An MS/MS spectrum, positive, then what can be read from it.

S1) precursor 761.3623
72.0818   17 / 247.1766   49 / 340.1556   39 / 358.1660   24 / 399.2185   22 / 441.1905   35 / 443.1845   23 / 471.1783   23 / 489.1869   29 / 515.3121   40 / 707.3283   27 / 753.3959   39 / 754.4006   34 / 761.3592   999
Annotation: Tentative composition C29H54N8NaO14+. This ion alone may not settle the call. Confidence 0.59. Retention 1.2 min.
Peak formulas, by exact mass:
- m/z 761.3592 C29H54N8NaO14+ (precursor)
- m/z 707.3283 C26H50N7NaO14+•

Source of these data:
Sample origin: Burkholderia cenocepacia
MS platform: impact II
Method: positive mode, impact II
Strain: K56-2
Medium: M9 minimal medium
Genotype: hmgA mutant (pyomelanin-producing)
Extract: C18 SPE
Dataset: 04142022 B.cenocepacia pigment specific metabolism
